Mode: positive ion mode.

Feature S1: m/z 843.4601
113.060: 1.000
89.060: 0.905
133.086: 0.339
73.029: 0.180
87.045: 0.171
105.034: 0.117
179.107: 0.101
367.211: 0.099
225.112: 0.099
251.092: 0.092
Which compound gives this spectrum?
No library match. No formula scored well. Fragments with one fitting formula: 89.060 C4H9O2+, 87.045 C4H7O2+, 73.029 C3H5O2+. RT = 9.5 min

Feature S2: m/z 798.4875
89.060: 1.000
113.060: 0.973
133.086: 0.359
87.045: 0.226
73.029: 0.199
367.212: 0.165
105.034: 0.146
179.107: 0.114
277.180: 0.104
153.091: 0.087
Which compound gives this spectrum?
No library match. No formula scored well. Fragments with one fitting formula: 89.060 C4H9O2+, 87.045 C4H7O2+, 73.029 C3H5O2+. RT = 9.5 min

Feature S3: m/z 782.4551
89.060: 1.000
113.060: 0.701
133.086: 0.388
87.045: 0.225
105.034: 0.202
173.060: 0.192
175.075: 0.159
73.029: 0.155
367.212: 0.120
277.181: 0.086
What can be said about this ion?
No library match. No formula scored well. Fragments with one fitting formula: 89.060 C4H9O2+, 87.045 C4H7O2+, 73.029 C3H5O2+. RT = 9.5 min

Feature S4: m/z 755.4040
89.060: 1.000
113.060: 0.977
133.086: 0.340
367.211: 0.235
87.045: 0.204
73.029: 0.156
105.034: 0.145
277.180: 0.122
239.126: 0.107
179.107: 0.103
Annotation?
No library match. Candidate ion formulas, none certain: C35H63O17+ (score 0.19, explains 97%); C42H59O12+ (score 0.15, explains 97%). Fragments with one fitting formula: 89.060 C4H9O2+, 87.045 C4H7O2+, 73.029 C3H5O2+. RT = 9.5 min

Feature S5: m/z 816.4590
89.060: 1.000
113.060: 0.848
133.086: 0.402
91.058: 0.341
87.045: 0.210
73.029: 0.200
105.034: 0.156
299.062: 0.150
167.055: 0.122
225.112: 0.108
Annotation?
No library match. No formula scored well. Fragments with one fitting formula: 89.060 C4H9O2+, 87.045 C4H7O2+, 73.029 C3H5O2+. RT = 9.5 min

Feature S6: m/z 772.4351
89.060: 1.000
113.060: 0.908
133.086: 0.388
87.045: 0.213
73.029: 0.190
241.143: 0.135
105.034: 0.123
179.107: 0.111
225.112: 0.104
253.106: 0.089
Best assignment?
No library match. No formula scored well. Fragments with one fitting formula: 89.060 C4H9O2+, 87.045 C4H7O2+, 73.029 C3H5O2+. RT = 9.5 min

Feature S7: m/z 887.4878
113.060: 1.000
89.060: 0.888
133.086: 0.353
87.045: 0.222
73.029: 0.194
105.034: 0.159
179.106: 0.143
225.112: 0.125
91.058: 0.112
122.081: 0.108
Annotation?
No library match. No formula scored well. Fragments with one fitting formula: 122.081 C4H12NO3+, 89.060 C4H9O2+, 87.045 C4H7O2+, 73.029 C3H5O2+. RT = 9.6 min

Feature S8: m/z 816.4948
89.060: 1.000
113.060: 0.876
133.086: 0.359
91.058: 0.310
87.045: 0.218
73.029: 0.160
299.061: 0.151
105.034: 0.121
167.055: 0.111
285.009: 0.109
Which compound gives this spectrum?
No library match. No formula scored well. Fragments with one fitting formula: 89.060 C4H9O2+, 87.045 C4H7O2+, 73.029 C3H5O2+. RT = 9.6 min

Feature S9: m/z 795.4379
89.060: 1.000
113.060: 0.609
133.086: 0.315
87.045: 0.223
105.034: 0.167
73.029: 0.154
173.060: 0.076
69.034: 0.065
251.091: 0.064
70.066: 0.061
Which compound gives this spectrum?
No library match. No formula scored well. Fragments with one fitting formula: 89.060 C4H9O2+, 87.045 C4H7O2+, 73.029 C3H5O2+, 70.066 C4H8N+. RT = 9.6 min

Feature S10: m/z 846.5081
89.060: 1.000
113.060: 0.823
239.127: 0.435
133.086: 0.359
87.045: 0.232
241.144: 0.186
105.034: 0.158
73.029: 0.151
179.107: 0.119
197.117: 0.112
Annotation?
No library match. No formula scored well. Fragments with one fitting formula: 89.060 C4H9O2+, 87.045 C4H7O2+, 73.029 C3H5O2+. RT = 9.6 min

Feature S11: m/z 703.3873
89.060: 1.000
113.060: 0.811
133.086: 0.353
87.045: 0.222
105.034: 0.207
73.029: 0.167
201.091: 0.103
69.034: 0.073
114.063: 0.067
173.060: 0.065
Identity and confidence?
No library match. Candidate ion formulas, none certain: C35H59O14+ (score 0.20, explains 90%); C42H55O9+ (score 0.15, explains 90%); C33H60NaO14+ (score 0.13, explains 93%). Fragments with one fitting formula: 89.060 C4H9O2+, 87.045 C4H7O2+, 73.029 C3H5O2+. RT = 9.6 min

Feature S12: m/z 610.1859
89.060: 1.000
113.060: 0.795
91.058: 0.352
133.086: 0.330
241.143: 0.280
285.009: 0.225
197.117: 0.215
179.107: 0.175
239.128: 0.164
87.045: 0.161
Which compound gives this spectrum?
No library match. No formula scored well. Fragments with one fitting formula: 89.060 C4H9O2+, 87.045 C4H7O2+. RT = 9.6 min

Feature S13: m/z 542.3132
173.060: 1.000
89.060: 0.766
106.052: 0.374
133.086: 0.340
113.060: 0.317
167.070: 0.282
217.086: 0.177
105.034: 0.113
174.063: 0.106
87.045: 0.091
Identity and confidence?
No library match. No formula scored well. Fragments with one fitting formula: 89.060 C4H9O2+, 87.045 C4H7O2+. RT = 9.6 min

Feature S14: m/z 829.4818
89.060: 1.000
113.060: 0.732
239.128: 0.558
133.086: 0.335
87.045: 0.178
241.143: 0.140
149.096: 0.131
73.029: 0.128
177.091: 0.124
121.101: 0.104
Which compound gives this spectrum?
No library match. No formula scored well. Fragments with one fitting formula: 89.060 C4H9O2+, 87.045 C4H7O2+, 73.029 C3H5O2+. RT = 9.6 min

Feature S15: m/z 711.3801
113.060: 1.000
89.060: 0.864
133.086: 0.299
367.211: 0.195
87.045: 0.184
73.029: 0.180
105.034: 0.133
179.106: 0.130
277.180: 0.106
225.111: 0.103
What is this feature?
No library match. Candidate ion formulas, none certain: C33H59O16+ (score 0.33, explains 97%). Fragments with one fitting formula: 89.060 C4H9O2+, 87.045 C4H7O2+, 73.029 C3H5O2+. RT = 9.6 min

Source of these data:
Organism: Theonella swinhoei
Acquired on: Q Exactive
Sample metadata: strain: yellow chemotype
Data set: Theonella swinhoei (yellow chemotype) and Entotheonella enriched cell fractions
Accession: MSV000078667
